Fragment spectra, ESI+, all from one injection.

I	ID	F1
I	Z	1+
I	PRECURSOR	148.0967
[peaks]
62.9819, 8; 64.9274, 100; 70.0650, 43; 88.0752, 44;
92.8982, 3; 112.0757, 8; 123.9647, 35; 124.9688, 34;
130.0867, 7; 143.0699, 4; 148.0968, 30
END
Fragments with one fitting formula: 130.0867 C6H12NO2+, 70.0650 C4H8N+. Commonly read as 70.0650 (proline immonium), though other structures fit. RT 11.0 min.

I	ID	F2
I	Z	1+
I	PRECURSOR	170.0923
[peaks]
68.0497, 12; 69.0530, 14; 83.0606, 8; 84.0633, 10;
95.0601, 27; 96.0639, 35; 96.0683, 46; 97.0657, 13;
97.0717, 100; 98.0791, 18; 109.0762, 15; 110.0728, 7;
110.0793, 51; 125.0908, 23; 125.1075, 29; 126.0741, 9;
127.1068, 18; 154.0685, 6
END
Fragments with one fitting formula: 109.0762 C6H9N2+, 95.0601 C5H7N2+, 83.0606 C4H7N2+, 68.0497 C4H6N+. RT 11.0 min.

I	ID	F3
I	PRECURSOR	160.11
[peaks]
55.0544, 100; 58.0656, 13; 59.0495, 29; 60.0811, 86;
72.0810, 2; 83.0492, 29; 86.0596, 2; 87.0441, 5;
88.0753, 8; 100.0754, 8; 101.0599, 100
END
Fragments with one fitting formula: 101.0599 C5H9O2+, 83.0492 C5H7O+, 60.0811 C3H10N+, 59.0495 C3H7O+, 58.0656 C3H8N+, 55.0544 C4H7+. RT 11.0 min.

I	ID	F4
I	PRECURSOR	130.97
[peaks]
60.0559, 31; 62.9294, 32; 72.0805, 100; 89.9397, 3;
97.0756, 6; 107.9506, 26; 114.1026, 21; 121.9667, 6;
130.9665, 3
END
Reads as inorganic or metal-containing ion. A better scan would help confirm this. RT 11.0 min.

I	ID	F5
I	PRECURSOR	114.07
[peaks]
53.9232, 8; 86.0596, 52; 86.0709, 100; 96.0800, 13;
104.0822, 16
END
Not annotated. RT 11.0 min.

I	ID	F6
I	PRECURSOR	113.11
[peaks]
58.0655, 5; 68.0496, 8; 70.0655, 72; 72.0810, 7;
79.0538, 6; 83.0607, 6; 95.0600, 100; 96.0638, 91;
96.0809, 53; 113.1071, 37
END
Unassigned. RT 11.0 min.

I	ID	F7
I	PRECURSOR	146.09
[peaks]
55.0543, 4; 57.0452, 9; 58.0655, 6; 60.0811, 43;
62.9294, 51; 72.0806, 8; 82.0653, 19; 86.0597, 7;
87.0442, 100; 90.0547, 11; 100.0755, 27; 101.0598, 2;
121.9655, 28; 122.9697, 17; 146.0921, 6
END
Unassigned. RT 11.0 min.

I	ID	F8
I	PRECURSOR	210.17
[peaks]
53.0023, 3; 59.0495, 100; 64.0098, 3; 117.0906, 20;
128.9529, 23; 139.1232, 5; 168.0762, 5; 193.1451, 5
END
Fragments with one fitting formula: 139.1232 C8H15N2+. RT 11.0 min.

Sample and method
Source: Homo sapiens
Instrument: Q Exactive
Preparation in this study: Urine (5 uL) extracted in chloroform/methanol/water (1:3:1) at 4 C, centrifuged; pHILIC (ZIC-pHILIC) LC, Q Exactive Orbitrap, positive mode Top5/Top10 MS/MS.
Run details: material: urine; smoking: ExSmoker; extract: chloroform/methanol/water (1:3:1); method: pHILIC, Q Exactive, positive mode MS/MS; clinical group: resistant hypertension patients
Project: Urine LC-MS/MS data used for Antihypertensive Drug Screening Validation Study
